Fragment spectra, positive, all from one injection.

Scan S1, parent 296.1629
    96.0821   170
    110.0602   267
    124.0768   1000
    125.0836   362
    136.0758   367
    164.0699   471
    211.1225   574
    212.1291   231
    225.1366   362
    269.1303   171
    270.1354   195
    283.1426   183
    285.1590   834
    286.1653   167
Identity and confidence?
Small ions: 136.0758 C8H10NO+, 110.0602 C6H8NO+. Eluted at 249 s.

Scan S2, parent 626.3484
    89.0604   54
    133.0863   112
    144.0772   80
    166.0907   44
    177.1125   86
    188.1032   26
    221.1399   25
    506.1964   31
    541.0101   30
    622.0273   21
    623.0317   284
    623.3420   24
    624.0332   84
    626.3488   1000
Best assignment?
Small ions: 144.0772 C5H10N3O2+, 133.0863 C6H13O3+, 89.0604 C4H9O2+. Eluted at 249 s.

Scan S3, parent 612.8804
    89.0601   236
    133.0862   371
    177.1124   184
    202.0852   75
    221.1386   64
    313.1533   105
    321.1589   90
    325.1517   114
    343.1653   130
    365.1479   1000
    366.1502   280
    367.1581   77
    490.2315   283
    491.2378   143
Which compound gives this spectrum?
Small ions: 133.0862 C6H13O3+, 89.0601 C4H9O2+. Eluted at 250 s.

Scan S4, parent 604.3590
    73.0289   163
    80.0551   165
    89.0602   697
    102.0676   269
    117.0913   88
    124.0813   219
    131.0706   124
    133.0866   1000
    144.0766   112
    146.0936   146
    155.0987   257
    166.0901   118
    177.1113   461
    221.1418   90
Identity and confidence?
Small ions: 144.0766 C5H10N3O2+, 133.0866 C6H13O3+, 131.0706 C6H11O3+, 117.0913 C6H13O2+, 89.0602 C4H9O2+, 73.0289 C3H5O2+. Eluted at 250 s.

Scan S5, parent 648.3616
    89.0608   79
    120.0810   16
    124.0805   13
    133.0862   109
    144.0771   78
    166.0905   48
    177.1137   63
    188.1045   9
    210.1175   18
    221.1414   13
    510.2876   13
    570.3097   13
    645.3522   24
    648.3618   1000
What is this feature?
Small ions: 144.0771 C5H10N3O2+, 133.0862 C6H13O3+, 120.0810 C8H10N+. Eluted at 252 s.

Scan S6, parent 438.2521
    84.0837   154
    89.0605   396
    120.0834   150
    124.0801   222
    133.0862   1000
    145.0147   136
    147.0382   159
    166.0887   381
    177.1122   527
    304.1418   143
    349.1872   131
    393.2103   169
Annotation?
Small ions: 133.0862 C6H13O3+, 89.0605 C4H9O2+. Eluted at 253 s.

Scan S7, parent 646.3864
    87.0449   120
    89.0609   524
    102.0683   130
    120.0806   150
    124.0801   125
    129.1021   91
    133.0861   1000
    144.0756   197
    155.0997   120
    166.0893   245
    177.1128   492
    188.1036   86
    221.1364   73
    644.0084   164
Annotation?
Small ions: 133.0861 C6H13O3+, 120.0806 C8H10N+, 87.0449 C4H7O2+. Eluted at 253 s.

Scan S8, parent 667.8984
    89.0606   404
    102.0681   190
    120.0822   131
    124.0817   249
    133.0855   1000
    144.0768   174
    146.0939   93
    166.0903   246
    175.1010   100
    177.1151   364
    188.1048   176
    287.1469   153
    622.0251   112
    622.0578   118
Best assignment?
Small ions: 144.0768 C5H10N3O2+, 89.0606 C4H9O2+. Eluted at 255 s.

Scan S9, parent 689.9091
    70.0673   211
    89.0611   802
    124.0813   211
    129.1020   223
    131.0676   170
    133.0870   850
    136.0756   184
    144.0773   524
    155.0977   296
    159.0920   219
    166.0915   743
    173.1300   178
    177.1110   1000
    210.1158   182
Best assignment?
Small ions: 159.0920 C10H11N2+, 144.0773 C5H10N3O2+. Eluted at 256 s.

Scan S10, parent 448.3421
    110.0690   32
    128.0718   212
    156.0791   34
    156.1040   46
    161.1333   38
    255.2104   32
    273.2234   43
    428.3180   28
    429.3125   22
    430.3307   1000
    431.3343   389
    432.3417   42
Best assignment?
Composition C27H46NO4+; not identified further. Eluted at 258 s.

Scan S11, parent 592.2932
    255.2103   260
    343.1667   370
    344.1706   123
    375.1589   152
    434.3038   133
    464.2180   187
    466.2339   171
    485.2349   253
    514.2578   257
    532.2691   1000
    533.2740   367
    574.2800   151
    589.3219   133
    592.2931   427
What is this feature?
C29H47NNaO8S+; most likely C29H47NO8S as [M+Na]+. No structure assigned. Eluted at 258 s.

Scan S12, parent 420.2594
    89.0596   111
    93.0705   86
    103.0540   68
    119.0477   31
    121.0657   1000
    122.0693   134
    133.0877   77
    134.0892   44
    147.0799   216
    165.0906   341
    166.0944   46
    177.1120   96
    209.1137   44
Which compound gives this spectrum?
Small ions: 121.0657 C8H9O+, 103.0540 C8H7+, 93.0705 C7H9+, 89.0596 C4H9O2+. Eluted at 259 s.

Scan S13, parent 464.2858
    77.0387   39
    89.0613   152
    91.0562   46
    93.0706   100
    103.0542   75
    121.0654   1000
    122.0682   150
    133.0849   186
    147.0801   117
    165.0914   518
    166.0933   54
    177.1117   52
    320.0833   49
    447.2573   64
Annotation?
[M+NH4]+ of C22H38O9; best candidate, uncertain: OCCOCCOCCOCCOCCOCCOCCOCCOc1ccccc1. A better scan would help confirm this. Eluted at 264 s.
Peak formulas, by exact mass: 93.0706: C7H9+; 103.0542: C8H7+; 121.0654: C8H9O+; 147.0801: C10H11O+; 165.0914: C10H13O2+; 177.1117: C8H17O4+
Possible structures for C22H38O9 [M+NH4]+ (probability): 60% OCCOCCOCCOCCOCCOCCOCCOCCOc1ccccc1; 40% other

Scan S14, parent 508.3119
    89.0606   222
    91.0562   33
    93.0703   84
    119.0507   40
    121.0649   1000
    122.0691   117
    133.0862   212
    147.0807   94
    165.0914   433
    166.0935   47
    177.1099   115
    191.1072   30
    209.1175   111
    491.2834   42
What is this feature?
Likely OCCOCCOCCOCCOCCOCCOCCOCCOCCOc1ccccc1 (C24H42O10, [M+NH4]+). Eluted at 267 s.
Peak formulas, by exact mass: 89.0606: C4H9O2+ (piece *CCOCCO); 93.0703: C7H9+; 121.0649: C8H9O+ (piece *CCOc1ccccc1); 133.0862: C6H13O3+ (piece *CCOCCOCCO); 147.0807: C10H11O+; 165.0914: C10H13O2+ (piece *CCOCCOc1ccccc1); 209.1175: C12H17O3+ (piece *CCOCCOCCOc1ccccc1)
Possible structures for C24H42O10 [M+NH4]+ (probability): 75% OCCOCCOCCOCCOCCOCCOCCOCCOCCOc1ccccc1; 25% other

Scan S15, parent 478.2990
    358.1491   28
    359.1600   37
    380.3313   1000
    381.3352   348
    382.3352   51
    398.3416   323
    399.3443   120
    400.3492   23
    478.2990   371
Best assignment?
Best ion formula, uncertain: C27H44NO4S+. Eluted at 268 s.
Peak formulas, by exact mass: 380.3313: C27H42N+; 398.3416: C27H44NO+; 478.2990: precursor

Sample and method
Organism or sample type: Homo sapiens
MS platform: maXis
Preparation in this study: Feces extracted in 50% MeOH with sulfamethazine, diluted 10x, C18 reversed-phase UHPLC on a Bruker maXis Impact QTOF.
This injection: material: feces; treatment: with buffer; clinical group: HIV infection with opioid and methamphetamine addiction; extract: 50% methanol; method: C18 RP-UHPLC, Bruker maXis Impact
Project: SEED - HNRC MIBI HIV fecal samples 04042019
Tags: CMI, SEED, HIV, fecal, Human
MassIVE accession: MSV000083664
